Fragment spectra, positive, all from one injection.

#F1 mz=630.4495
ion 104.108: 18 C5H14NO+; ion 341.273: 108 C23H35NO+•; ion 531.021: 62; ion 571.347: 65; ion 571.371: 305 C29H57NaO7P+ (C3H9N lost); ion 630.446: 999 C32H66NNaO7P+ (precursor)
Call: A weak lead: LPC 24:0, C32H66NO7P, [M+Na]+. A better scan would help confirm this. Observed at 5.1 min.

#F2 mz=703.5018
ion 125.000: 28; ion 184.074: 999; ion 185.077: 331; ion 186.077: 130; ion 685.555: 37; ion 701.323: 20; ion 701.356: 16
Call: Candidate ion formulas, none certain: C37H72N2O8P+ (score 0.21, explains 82%). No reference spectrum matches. Observed at 5.3 min.

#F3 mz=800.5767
ion 146.983: 43 C4H4O4P+; ion 184.073: 187 C5H15NO4P+; ion 595.471: 101 C32H68O7P+; ion 617.452: 851 C34H66O7P+ (C10H17NO2 lost); ion 741.446: 999
Call: Ion formula probably C44H83NO9P+. A better scan would help confirm this. Observed at 5.4 min.

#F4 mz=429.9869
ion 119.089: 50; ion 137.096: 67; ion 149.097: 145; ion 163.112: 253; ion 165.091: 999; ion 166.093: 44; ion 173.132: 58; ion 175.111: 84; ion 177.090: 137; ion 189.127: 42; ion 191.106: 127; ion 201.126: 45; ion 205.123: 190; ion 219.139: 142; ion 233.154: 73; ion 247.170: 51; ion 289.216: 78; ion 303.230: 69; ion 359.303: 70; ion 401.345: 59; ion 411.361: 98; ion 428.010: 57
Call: Small ions: 173.132 C13H17+, 163.112 C11H15O+, 149.097 C10H13O+, 137.096 C9H13O+. No formula scored well. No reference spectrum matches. Observed at 5.4 min.

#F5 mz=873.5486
ion 89.079: 22; ion 184.074: 52; ion 185.076: 14; ion 203.178: 17; ion 219.172: 30; ion 327.287: 79; ion 502.332: 40; ion 533.314: 16; ion 569.312: 28; ion 613.518: 986 C40H69O4+; ion 621.487: 35; ion 643.471: 172; ion 679.475: 37; ion 756.554: 97; ion 767.431: 98; ion 767.484: 33; ion 776.537: 85; ion 807.507: 167; ion 813.477: 30; ion 813.519: 50; ion 826.540: 85; ion 873.559: 999 C46H82O13P+ (precursor)
Call: Probably PI 37:4, C46H81O13P, as [M+H]+. Observed at 5.6 min.

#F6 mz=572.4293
ion 137.102: 12; ion 165.092: 74 C10H13O2+; ion 219.138: 25 C14H19O2+; ion 232.096: 15 C13H14NO3+; ion 282.278: 6; ion 344.192: 31; ion 358.197: 13; ion 401.349: 34; ion 429.372: 330; ion 430.967: 14; ion 447.384: 137 C29H51O3+ (C4H8NNaO2 lost); ion 526.420: 83 C32H57NNaO3+ (CH2O2 lost); ion 536.495: 54; ion 554.414: 59; ion 554.431: 43; ion 554.456: 16; ion 554.506: 24; ion 554.536: 16; ion 570.605: 16; ion 572.431: 999 C33H59NNaO5+ (precursor)
Call: Ion formula probably C33H59NNaO5+. Another ion of the same compound would help confirm this. Observed at 5.7 min.

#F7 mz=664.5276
ion 86.096: 10; ion 125.007: 8; ion 184.073: 476 C5H15NO4P+; ion 629.544: 14; ion 664.529: 999 C36H75NO7P+ (precursor)
Call: Ion C36H75NO7P+, likely [M+H]+ of C36H74NO7P; structure open. Class: Glycerophospholipids. Observed at 5.7 min.

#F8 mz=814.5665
ion 124.998: 50; ion 184.074: 999; ion 185.077: 111; ion 186.078: 43; ion 187.078: 24; ion 506.366: 24; ion 609.509: 53; ion 629.546: 532 C39H74NaO4+ (C7H8NO3P lost); ion 629.595: 36; ion 631.508: 201; ion 755.506: 504; ion 808.584: 342; ion 811.976: 30
Call: Ion formula probably C46H82NNaO7P+. Observed at 6.5 min.

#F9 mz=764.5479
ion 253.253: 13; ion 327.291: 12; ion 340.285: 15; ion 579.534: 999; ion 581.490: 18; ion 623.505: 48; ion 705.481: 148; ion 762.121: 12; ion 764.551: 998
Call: No formula scored well. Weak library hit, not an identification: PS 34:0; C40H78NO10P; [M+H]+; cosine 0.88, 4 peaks. Observed at 6.5 min.

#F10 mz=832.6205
ion 125.000: 56 C2H6O4P+; ion 184.075: 999 C12H10NO+; ion 185.078: 255; ion 355.062: 75; ion 506.347: 75; ion 634.623: 100; ion 649.492: 127; ion 649.523: 152 C46H67NO+•; ion 655.551: 76; ion 691.571: 454; ion 773.495: 55; ion 773.544: 323 C46H78O7P+ (C3H9N lost); ion 773.615: 28; ion 774.601: 268; ion 774.633: 259
Call: Ion formula probably C49H87NO7P+. Another ion of the same compound would help confirm this. Observed at 7.2 min.

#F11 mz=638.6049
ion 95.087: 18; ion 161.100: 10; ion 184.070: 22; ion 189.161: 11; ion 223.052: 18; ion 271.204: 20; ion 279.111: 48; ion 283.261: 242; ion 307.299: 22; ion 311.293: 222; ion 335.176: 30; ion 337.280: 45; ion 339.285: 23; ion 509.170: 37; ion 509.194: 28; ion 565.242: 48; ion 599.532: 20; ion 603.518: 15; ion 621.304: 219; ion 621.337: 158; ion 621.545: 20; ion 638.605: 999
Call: Ion formula probably C40H80NO4+. A better scan would help confirm this. Observed at 7.3 min.

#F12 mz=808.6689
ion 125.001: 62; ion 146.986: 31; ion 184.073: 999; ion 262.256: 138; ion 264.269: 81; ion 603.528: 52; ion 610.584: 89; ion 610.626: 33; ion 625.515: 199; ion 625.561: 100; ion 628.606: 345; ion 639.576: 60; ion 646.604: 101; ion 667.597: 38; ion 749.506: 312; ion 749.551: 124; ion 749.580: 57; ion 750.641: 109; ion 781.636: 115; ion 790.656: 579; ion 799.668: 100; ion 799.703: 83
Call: Losses from the precursor: H2O to 790.656, C6H12O6 to 628.606. No formula scored well. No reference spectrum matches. Observed at 7.6 min.

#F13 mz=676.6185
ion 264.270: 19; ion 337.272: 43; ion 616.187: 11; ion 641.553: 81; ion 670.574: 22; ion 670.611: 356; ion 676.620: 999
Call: Reads as inorganic or metal-containing ion. Observed at 8.5 min.

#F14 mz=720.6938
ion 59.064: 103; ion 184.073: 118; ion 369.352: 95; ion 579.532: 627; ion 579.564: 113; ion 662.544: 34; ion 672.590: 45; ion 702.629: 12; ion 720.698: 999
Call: Candidate ion formulas, none certain: C45H90N3O3+ (score 0.09, explains 55%). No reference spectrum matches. Observed at 8.7 min.

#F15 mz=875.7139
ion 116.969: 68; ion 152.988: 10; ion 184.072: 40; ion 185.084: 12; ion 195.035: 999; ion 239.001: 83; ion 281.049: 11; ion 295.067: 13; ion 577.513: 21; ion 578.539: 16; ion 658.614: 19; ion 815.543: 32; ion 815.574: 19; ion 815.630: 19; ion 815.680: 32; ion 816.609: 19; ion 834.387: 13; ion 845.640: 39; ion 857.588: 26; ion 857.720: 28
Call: Ion formula probably C55H96NaO6+. Another ion of the same compound would help confirm this. Observed at 8.7 min.

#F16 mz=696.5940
ion 59.064: 67; ion 135.115: 16; ion 147.115: 17; ion 147.123: 11; ion 161.137: 53; ion 179.176: 31; ion 184.071: 56; ion 189.162: 13; ion 205.195: 13; ion 243.208: 11; ion 293.211: 190 C18H29O3+; ion 311.222: 93 C18H31O4+; ion 311.290: 41; ion 368.170: 35; ion 368.205: 35; ion 369.351: 999 C27H45+; ion 581.522: 33; ion 581.539: 131; ion 581.558: 138; ion 679.573: 121; ion 690.633: 12; ion 696.598: 310 C45H78NO4+ (precursor)
Call: Ion formula probably C45H78NO4+. A better scan would help confirm this. Observed at 8.7 min.

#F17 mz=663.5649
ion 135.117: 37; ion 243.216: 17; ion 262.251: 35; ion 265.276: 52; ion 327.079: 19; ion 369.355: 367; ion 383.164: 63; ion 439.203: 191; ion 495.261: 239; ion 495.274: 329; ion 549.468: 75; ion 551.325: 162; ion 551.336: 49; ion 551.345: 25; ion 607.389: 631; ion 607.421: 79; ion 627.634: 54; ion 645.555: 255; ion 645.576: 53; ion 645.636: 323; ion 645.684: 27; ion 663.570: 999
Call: Losses from the precursor: H2O to 645.555. Small ions: 135.117 C10H15+. No formula scored well. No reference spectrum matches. Observed at 8.8 min.

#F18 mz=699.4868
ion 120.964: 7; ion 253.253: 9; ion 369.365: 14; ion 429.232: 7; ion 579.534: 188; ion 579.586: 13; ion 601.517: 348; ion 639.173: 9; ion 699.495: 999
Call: Candidate ion formulas, none certain: C39H73O6P2+ (score 0.49, explains 82%). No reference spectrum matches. Observed at 8.9 min.

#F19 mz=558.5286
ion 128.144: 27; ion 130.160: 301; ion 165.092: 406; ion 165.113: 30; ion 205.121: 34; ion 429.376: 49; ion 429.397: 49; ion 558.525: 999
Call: Small ions: 130.160 C8H20N+, 128.144 C8H18N+. No formula scored well. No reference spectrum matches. Observed at 9.0 min.

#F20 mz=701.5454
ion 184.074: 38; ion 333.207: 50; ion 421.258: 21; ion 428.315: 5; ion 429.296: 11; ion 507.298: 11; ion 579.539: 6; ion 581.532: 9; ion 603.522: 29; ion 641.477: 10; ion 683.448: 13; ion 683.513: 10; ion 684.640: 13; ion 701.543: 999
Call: Candidate ion formulas, none certain: C42H73N2O6+ (score 0.21, explains 79%). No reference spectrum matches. Observed at 9.1 min.

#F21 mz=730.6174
ion 147.115: 146; ion 161.129: 65; ion 184.072: 105; ion 247.244: 49; ion 327.235: 56; ion 337.289: 38; ion 368.187: 59; ion 369.351: 999 C27H45+; ion 478.196: 45; ion 665.417: 53; ion 695.577: 408 C49H75O2+ (H2O + NH3 lost); ion 730.627: 391
Call: A weak lead: CE 22:6;O, C49H76O3, [M+NH4]+. A better scan would help confirm this. Observed at 9.1 min.

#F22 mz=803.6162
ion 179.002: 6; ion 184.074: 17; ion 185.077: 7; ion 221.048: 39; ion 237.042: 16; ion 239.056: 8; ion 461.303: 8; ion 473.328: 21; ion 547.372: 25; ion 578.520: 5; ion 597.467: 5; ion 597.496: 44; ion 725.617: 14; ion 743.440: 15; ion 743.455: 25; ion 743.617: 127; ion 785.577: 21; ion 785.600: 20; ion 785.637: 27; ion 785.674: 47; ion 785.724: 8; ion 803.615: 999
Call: Ion formula probably C50H84NaO6+. Another ion of the same compound would help confirm this. Observed at 9.3 min.

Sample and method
Sample origin: Homo sapiens
Study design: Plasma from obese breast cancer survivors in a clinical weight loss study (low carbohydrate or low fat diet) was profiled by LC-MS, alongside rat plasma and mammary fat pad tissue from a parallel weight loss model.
Method: QTOF positive mode
Material: plasma
Data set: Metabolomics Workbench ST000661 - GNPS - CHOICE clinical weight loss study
